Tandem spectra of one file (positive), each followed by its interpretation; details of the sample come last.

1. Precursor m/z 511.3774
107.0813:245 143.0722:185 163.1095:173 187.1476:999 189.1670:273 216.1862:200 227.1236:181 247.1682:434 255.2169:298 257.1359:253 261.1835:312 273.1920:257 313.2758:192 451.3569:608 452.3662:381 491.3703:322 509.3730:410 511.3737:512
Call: Best ion formula, uncertain: C33H51O4+. This scan alone may not settle the call. Much of the strong signal is not assigned to this ion. Observed at 470 s.

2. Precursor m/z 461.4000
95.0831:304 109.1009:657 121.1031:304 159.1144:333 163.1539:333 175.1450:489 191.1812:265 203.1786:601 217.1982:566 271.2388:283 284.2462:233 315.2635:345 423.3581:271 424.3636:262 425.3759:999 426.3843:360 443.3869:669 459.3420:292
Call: Best ion formula, uncertain: C30H53O3+. Much of the strong signal is not assigned to this ion. Observed at 470 s.

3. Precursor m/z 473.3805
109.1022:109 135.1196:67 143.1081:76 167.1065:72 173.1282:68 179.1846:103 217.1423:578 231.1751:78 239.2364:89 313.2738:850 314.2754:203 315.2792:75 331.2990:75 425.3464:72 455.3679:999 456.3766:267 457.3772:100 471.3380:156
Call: Best ion formula, uncertain: C27H53O6+. This scan alone may not settle the call. Observed at 470 s.
Peaks:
- m/z 109.1022 C8H13+
- m/z 167.1065 C10H15O2+
- m/z 217.1423 C11H21O4+
- m/z 231.1751 C16H23O+
- m/z 239.2364 C16H31O+
- m/z 313.2738 C19H37O3+

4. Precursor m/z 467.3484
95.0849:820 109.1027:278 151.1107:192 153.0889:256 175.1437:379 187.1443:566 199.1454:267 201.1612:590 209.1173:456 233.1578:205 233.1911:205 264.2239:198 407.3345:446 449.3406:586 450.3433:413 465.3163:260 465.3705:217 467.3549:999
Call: The ion is C31H47O3+. This scan alone may not settle the call. Much of the strong signal is not assigned to this ion. Observed at 477 s.

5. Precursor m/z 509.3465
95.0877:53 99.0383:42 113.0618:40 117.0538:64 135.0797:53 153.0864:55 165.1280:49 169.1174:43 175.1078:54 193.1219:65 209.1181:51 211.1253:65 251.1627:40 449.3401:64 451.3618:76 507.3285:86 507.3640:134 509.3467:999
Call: Fragments with one fitting formula: 165.1280 C11H17O+, 117.0538 C5H9O3+. Observed at 461 s.

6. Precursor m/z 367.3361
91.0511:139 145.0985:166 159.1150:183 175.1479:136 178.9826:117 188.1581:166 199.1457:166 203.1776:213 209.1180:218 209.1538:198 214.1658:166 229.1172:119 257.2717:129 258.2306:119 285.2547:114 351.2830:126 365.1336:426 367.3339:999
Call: The ion is C27H43+. This scan alone may not settle the call. Much of the strong signal is not assigned to this ion. Observed at 479 s.

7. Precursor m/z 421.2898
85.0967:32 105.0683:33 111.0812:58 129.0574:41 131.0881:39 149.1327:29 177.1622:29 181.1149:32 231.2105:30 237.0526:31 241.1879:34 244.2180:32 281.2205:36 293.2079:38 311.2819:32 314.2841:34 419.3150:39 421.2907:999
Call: The ion is C23H42NaO5+. Another ion of the same compound would help confirm this. Observed at 465 s.

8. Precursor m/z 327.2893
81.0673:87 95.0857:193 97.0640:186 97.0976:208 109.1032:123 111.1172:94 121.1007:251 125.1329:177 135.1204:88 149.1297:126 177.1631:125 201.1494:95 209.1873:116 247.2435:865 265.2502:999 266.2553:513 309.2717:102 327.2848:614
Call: Fragments with one fitting formula: 125.1329 C9H17+, 121.1007 C9H13+, 111.1172 C8H15+, 95.0857 C7H11+. Observed at 469 s.

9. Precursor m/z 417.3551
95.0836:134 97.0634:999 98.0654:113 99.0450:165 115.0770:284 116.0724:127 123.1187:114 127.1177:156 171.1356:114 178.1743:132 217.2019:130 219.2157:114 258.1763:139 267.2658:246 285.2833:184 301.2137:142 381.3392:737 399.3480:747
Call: Best ion formula, uncertain: C24H49O5+. This scan alone may not settle the call. Observed at 468 s.

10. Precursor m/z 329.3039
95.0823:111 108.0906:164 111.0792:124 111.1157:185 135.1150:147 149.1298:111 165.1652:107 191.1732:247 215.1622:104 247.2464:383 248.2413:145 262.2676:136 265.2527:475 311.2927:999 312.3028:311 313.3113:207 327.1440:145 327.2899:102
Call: Ion C20H41O3+, likely [M+H]+ of C20H40O3; structure open. Observed at 477 s.
Peaks:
- m/z 111.0792 C7H11O+
- m/z 111.1157 C8H15+
- m/z 215.1622 C12H23O3+
- m/z 265.2527 C18H33O+
- m/z 311.2927 C20H39O2+

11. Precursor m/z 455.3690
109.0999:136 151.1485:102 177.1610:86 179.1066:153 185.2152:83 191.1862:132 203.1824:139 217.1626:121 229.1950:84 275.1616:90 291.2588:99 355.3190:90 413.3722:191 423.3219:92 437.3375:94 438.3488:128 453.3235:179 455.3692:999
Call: Best ion formula, uncertain: C27H51O5+. Another ion of the same compound would help confirm this. Observed at 475 s.

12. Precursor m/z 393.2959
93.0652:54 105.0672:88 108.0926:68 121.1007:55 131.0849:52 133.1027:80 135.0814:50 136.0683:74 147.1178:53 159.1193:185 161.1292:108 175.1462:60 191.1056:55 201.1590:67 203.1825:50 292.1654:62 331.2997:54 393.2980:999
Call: Best ion formula, uncertain: C24H41O4+. This scan alone may not settle the call. Observed at 475 s.

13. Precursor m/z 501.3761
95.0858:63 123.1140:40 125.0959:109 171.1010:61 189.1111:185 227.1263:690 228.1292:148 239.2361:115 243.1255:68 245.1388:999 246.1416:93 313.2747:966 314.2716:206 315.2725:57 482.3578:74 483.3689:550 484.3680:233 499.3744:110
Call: Best ion formula, uncertain: C28H53O7+. Observed at 466 s.
Peaks:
- m/z 95.0858 C7H11+
- m/z 125.0959 C8H13O+
- m/z 171.1010 C9H15O3+
- m/z 189.1111 C9H17O4+
- m/z 227.1263 C12H19O4+
- m/z 239.2361 C16H31O+
- m/z 245.1388 C12H21O5+
- m/z 313.2747 C19H37O3+
- m/z 483.3689 C28H51O6+

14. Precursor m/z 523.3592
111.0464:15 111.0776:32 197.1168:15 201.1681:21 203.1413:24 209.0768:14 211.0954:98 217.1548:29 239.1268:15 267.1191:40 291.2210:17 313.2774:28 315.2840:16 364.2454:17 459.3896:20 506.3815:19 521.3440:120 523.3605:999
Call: Best ion formula, uncertain: C28H52NaO7+. This scan alone may not settle the call. Observed at 466 s.

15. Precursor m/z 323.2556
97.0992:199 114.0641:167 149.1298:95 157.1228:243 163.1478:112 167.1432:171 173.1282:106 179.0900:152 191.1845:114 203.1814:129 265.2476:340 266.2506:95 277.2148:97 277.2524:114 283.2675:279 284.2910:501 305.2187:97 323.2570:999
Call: Best ion formula, uncertain: C20H35O3+. This scan alone may not settle the call. Observed at 464 s.

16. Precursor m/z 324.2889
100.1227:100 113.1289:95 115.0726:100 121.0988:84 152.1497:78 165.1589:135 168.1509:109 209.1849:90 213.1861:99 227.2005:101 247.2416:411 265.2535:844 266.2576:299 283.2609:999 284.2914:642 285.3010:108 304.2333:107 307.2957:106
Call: The ion is C20H38NO2+. This scan alone may not settle the call. Observed at 465 s.
Peaks:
- m/z 213.1861 C13H25O2+
- m/z 227.2005 C14H27O2+
- m/z 247.2416 C18H31+
- m/z 265.2535 C18H33O+
- m/z 283.2609 C18H35O2+

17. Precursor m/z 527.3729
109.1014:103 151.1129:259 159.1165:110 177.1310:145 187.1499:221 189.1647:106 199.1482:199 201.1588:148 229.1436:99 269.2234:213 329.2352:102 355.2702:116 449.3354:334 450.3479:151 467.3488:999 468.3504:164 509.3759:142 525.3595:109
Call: Best ion formula, uncertain: C33H51O5+. Observed at 479 s.

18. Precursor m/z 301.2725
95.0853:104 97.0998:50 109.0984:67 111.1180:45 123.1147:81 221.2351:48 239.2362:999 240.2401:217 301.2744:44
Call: Best ion formula, uncertain: C18H37O3+. This scan alone may not settle the call. Observed at 463 s.
Candidates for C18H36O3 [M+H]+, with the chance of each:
- 2-hydroxyoctadecanoate, CCCCCCCCCCCCCCCCC(O)C(=O)O (7%)
- 4-[2-(2-hydroxyethoxy)ethyl]-2,2-dimethyldodecan-3-one, CCCCCCCCC(CCOCCO)C(=O)C(C)(C)C (3%)
- not listed (90%)
Peaks:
- m/z 95.0853 C7H11+
- m/z 97.0998 C7H13+
- m/z 239.2362 C16H31O+
- m/z 301.2744 C18H37O3+ precursor

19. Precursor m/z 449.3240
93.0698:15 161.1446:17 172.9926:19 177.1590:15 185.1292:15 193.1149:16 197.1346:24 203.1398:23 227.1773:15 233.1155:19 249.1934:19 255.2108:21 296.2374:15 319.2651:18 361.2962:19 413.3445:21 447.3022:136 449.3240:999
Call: Best ion formula, uncertain: C27H45O5+. This scan alone may not settle the call. Observed at 472 s.

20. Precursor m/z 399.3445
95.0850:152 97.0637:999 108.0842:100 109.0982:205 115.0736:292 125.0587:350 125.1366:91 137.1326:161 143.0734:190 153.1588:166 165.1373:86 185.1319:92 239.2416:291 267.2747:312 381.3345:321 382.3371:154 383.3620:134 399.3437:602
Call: Best ion formula, uncertain: C24H47O4+. Class: Fatty Acyls. Observed at 468 s.
Peaks:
- m/z 95.0850 C7H11+
- m/z 97.0637 C6H9O+
- m/z 125.0587 C7H9O2+
- m/z 137.1326 C10H17+
- m/z 185.1319 C14H17+
- m/z 381.3345 C24H45O3+
- m/z 399.3437 C24H47O4+ precursor

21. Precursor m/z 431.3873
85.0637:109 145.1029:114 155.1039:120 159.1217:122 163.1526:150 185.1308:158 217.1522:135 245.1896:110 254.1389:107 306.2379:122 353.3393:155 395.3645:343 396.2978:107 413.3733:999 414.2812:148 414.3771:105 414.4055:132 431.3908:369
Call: The ion is C29H51O2+. Observed at 475 s.

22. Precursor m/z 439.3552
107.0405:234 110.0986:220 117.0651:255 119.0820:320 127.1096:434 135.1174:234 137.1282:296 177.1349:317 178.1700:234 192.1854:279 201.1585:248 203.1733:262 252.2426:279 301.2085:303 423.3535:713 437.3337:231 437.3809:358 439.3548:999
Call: Best ion formula, uncertain: C30H47O2+. This scan alone may not settle the call. Much of the strong signal is not assigned to this ion. Observed at 474 s.

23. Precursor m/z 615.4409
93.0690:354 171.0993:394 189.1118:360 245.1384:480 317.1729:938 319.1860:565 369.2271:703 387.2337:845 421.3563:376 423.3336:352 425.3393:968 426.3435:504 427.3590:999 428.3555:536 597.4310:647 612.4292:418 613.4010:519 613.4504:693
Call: Precursor loses H2O to 597.4310. Observed at 472 s.

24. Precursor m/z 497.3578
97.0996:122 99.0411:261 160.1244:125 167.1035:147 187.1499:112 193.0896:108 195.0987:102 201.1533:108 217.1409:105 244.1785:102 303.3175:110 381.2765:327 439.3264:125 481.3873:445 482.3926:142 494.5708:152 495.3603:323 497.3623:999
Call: The ion is C30H50NaO4+. This scan alone may not settle the call. Observed at 477 s.

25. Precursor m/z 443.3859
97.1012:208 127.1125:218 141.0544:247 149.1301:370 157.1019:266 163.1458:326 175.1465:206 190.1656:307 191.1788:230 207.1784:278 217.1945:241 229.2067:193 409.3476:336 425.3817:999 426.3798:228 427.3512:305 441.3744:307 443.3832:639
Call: Fragments with one fitting formula: 157.1019 C12H13+, 127.1125 C8H15O+, 97.1012 C7H13+. Observed at 470 s.

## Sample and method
MS platform: maXis
Run type: blank
Project: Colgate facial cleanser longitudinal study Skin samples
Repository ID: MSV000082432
